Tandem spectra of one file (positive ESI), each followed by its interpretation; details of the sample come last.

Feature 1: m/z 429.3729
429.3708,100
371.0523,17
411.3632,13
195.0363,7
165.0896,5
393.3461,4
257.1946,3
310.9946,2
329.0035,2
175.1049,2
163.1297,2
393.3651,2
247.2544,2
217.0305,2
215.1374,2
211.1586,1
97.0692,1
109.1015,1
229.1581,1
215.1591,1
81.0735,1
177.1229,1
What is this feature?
Tentative composition C29H49O2+. Observed at 4.4 min.

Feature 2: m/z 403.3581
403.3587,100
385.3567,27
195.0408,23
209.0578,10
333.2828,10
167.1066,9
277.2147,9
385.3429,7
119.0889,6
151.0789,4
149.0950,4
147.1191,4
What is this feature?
Tentative composition C27H47O2+. A better scan would help confirm this. Observed at 4.1 min.

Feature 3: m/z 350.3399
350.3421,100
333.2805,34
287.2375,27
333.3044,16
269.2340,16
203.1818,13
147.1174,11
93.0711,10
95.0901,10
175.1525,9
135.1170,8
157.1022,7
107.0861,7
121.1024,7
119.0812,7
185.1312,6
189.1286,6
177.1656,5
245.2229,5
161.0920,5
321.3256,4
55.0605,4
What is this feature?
Fragments with one fitting formula: 147.1174 C11H15+, 135.1170 C10H15+, 121.1024 C9H13+, 119.0812 C4H11N2O2+, 107.0861 C8H11+. Formula: undetermined. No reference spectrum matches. Observed at 4.4 min.

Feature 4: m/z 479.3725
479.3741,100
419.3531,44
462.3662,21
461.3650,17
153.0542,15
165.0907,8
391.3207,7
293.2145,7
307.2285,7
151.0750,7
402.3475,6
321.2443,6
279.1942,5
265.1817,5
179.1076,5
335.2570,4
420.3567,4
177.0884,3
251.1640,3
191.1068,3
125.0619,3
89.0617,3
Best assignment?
Likely formula C29H50O5 ([M+H]+, ion C29H51O5+). Estimated probability 0.82. Observed at 4.2 min.
Fragment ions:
- 151.0750 C9H11O2+
- 153.0542 C8H9O3+
- 165.0907 C10H13O2+
- 179.1076 C11H15O2+
- 191.1068 C12H15O2+
- 251.1640 C15H23O3+
- 265.1817 C16H25O3+
- 279.1942 C17H27O3+
- 307.2285 C19H31O3+ (C10H20O2 lost)
- 321.2443 C20H33O3+ (C9H18O2 lost)
- 335.2570 C21H35O3+ (C8H16O2 lost)
- 391.3207 C25H43O3+ (C4H8O2 lost)
- 402.3475 C27H46O2+•
- 419.3531 C27H47O3+ (C2H4O2 lost)
- 461.3650 C29H49O4+ (H2O lost)
- 479.3741 C29H51O5+ (precursor)

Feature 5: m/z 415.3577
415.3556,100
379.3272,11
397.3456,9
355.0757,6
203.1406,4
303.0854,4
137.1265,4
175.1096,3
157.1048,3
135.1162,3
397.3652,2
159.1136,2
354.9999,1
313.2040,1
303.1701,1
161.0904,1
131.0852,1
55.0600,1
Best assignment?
Tentative composition C28H47O2+. A better scan would help confirm this. Observed at 4.1 min.

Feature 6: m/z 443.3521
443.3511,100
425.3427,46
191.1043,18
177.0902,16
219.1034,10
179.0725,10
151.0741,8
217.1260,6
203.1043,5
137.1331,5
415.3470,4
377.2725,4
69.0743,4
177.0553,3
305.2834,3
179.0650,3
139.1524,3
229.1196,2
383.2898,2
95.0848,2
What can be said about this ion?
Tentative composition C29H47O3+. Estimated probability 0.83. Observed at 4.4 min.
Fragment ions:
- 95.0848 C7H11+
- 137.1331 C10H17+
- 177.0553 C10H9O3+
- 177.0902 C11H13O2+
- 305.2834 C21H37O+ (C8H10O2 lost)
- 425.3427 C29H45O2+ (H2O lost)
- 443.3511 C29H47O3+ (precursor)

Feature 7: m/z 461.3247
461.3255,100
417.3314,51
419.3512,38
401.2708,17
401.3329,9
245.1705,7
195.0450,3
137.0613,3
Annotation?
The ion is C26H46NaO5+. This ion alone may not settle the call. Observed at 4.1 min.

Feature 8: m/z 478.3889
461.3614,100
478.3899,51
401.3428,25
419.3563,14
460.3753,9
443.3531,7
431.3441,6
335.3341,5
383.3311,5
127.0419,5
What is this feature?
Tentative composition C29H52NO4+. Estimated probability 0.80. Observed at 4.2 min.
Fragment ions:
- 383.3311 C27H43O+ (C2H9NO3 lost)
- 401.3428 C27H45O2+ (C2H7NO2 lost)
- 443.3531 C29H47O3+ (H2O + NH3 lost)
- 461.3614 C29H49O4+ (NH3 lost)
- 478.3899 C29H52NO4+ (precursor)

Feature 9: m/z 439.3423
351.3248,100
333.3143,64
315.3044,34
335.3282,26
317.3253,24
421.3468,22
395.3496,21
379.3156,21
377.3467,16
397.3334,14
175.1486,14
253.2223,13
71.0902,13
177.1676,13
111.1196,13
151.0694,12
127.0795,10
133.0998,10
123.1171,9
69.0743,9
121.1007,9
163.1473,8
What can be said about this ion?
Tentative composition C26H47O5+. A better scan would help confirm this. Estimated probability 0.69. Observed at 4.0 min.
Fragment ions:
- 121.1007 C9H13+
- 123.1171 C9H15+
- 175.1486 C13H19+
- 315.3044 C23H39+ (C3H8O5 lost)
- 333.3143 C23H41O+ (C3H6O4 lost)
- 351.3248 C23H43O2+ (C3H4O3 lost)
- 397.3334 C24H45O4+ (C2H2O lost)

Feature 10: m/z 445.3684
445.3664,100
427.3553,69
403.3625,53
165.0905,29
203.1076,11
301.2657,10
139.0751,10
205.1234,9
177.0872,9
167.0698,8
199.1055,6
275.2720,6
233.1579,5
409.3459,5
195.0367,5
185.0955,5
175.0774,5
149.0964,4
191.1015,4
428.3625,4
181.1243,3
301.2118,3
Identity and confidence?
Tentative composition C29H49O3+. Estimated probability 0.61. Observed at 4.0 min.
Fragment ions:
- 139.0751 C8H11O2+
- 149.0964 C10H13O+
- 165.0905 C10H13O2+
- 167.0698 C9H11O3+
- 185.0955 C13H13O+
- 203.1076 C13H15O2+
- 205.1234 C13H17O2+
- 275.2720 C20H35+ (C9H14O3 lost)
- 409.3459 C29H45O+ (2 H2O lost)
- 427.3553 C29H47O2+ (H2O lost)
- 445.3664 C29H49O3+ (precursor)

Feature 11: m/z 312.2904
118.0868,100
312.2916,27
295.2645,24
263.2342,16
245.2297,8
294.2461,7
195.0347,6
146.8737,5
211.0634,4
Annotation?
Tentative composition C19H38NO2+. A better scan would help confirm this. Estimated probability 0.85. Observed at 4.2 min.
Fragment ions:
- 118.0868 C5H12NO2+ (C14H26 lost)
- 295.2645 C19H35O2+ (NH3 lost)
- 312.2916 C19H38NO2+ (precursor)

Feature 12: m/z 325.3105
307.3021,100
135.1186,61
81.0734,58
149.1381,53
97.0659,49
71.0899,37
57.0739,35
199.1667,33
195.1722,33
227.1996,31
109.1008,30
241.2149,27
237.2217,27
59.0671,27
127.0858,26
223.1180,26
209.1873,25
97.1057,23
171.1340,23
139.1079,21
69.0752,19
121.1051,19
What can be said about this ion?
Fragments with one fitting formula: 109.1008 C8H13+, 97.0659 C6H9O+. Formula: undetermined. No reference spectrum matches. Observed at 4.1 min.

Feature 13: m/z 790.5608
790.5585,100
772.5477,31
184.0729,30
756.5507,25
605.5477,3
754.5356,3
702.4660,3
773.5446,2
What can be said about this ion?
Tentative composition C42H81NO10P+. Estimated probability 0.69. Observed at 4.4 min.
Fragment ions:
- 184.0729 C5H15NO4P+
- 605.5477 C39H73O4+ (C3H8NO6P lost)
- 754.5356 C42H77NO8P+ (2 H2O lost)
- 772.5477 C42H79NO9P+ (H2O lost)
- 790.5585 C42H81NO10P+ (precursor)

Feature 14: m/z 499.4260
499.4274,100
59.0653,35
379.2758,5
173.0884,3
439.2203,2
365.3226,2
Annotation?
The ion is C32H55N2O2+. This ion alone may not settle the call. Observed at 4.3 min.

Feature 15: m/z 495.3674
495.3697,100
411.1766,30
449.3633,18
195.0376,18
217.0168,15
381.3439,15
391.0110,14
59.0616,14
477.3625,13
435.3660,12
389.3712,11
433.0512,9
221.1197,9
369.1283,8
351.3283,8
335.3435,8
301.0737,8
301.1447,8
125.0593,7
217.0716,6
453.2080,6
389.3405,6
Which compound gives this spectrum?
Tentative composition C29H51O6+. Observed at 4.3 min.

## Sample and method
Species named by the depositors: Homo sapiens/Rattus norvegicus
Sample: method: QTOF positive mode
Title: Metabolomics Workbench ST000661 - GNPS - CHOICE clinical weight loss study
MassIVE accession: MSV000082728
